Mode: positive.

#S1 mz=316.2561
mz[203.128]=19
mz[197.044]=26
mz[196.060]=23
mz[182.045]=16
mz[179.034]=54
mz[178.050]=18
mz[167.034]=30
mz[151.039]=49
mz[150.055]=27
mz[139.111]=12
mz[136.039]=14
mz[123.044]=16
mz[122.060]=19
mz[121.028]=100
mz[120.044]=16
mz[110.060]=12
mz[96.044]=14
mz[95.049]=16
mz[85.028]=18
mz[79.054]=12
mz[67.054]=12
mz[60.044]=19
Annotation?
The ion is C18H35O4+. The selected precursor is its M+1 isotope peak. Retention 66 s.

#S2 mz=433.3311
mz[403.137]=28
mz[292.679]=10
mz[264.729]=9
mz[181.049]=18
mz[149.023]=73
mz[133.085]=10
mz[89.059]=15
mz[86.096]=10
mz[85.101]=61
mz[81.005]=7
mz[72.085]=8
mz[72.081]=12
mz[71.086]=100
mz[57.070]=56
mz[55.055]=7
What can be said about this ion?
Small ions: 89.059 C4H9O2+, 86.096 C5H12N+, 85.101 C6H13+, 72.081 C4H10N+, 71.086 C5H11+, 57.070 C4H9+, 55.055 C4H7+. Retention 242 s.

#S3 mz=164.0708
mz[164.070]=37 = precursor
mz[136.076]=100 = C8H10NO+
mz[108.081]=8 = C7H10N+
mz[91.060]=14
mz[91.054]=7 = C7H7+
Identity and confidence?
Ion C9H10NO2+, likely [M+H]+ of C9H9NO2; structure open. Confidence 0.89. Retention 251 s.
Possible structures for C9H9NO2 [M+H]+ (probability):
- 1-methyl-6,7-dihydroindole-2,3-dione, CN1C(=O)C(=O)C2=C1CCC=C2: 0.11
- 6-methyl-4H-1,2-benzoxazin-3-one, Cc1ccc2c(c1)CC(=O)NO2: 0.03
- not listed: 0.86

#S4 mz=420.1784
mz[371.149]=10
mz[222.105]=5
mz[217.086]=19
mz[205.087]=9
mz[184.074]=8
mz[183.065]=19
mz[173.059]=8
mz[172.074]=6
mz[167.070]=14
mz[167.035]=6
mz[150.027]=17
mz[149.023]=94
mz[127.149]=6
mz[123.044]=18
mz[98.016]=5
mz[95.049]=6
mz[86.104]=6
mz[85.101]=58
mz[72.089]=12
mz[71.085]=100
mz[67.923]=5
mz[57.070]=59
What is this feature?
Small ions: 167.070 C9H11O3+, 123.044 C7H7O2+, 95.049 C6H7O+, 85.101 C6H13+, 71.085 C5H11+, 57.070 C4H9+. Tentative formulas, best first: C19H31ClNO7+ 0.13. Retention 256 s.

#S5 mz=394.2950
mz[376.124]=9
mz[341.247]=100 = C23H33O2+
mz[298.092]=6
mz[238.071]=9
mz[213.165]=9
mz[196.060]=12 = C9H10NO4+
mz[185.133]=8 = C14H17+
mz[179.034]=19 = C9H7O4+
mz[178.049]=12 = C9H8NO3+
mz[171.117]=14 = C13H15+
mz[159.117]=8 = C12H15+
mz[151.039]=13 = C8H7O3+
mz[150.055]=11 = C8H8NO2+
mz[147.117]=6 = C11H15+
mz[136.039]=9 = C7H6NO2+
mz[133.101]=8 = C10H13+
mz[107.086]=10 = C8H11+
mz[105.070]=12 = C8H9+
mz[93.070]=9 = C7H9+
mz[91.054]=6 = C7H7+
mz[81.070]=9 = C6H9+
mz[79.054]=9 = C6H7+
What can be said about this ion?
Best ion formula, uncertain: C23H40NO4+. Confidence 0.86. Retention 317 s.

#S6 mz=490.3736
mz[490.374]=71 = precursor
mz[201.163]=5 = C15H21+
mz[168.014]=4 = C3H6NO7+
mz[131.834]=4
mz[99.897]=4
mz[95.085]=4 = C7H11+
mz[93.070]=4 = C7H9+
mz[86.096]=5 = C5H12N+
mz[85.028]=100 = C4H5O2+
mz[60.081]=12 = C3H10N+
mz[57.034]=9 = C3H5O+
Which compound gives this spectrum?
Best ion formula, uncertain: C26H52NO7+. Confidence 0.74. Retention 343 s.

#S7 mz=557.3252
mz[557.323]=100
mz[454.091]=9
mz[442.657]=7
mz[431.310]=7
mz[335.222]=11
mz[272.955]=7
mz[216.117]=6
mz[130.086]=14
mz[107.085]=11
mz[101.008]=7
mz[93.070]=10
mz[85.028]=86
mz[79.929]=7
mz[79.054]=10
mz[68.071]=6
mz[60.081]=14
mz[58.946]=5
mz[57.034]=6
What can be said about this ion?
Small ions: 130.086 C6H12NO2+, 107.085 C8H11+, 93.070 C7H9+, 85.028 C4H5O2+, 79.054 C6H7+, 60.081 C3H10N+, 57.034 C3H5O+. Retention 365 s.

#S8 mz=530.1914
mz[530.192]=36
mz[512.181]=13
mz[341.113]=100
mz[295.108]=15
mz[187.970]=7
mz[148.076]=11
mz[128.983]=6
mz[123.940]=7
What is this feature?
Mass differences fit H2O to 512.181. Tentative formulas, best first: C29H28N3O7+ 0.63. If right, neutral C29H27N3O7, [M+H]+. Under C29H28N3O7+: peaks explained: 512.181 C29H26N3O6+, 341.113 C18H17N2O5+, 295.108 C17H15N2O3+, 148.076 C9H10NO+. Retention 403 s.

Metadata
Species: Mus musculus
MS platform: Q Exactive
Run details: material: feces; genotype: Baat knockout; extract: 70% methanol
Data set: BAAT knockout mouse metabolome
Keywords: Mouse, bile acid, BAAT
Accession: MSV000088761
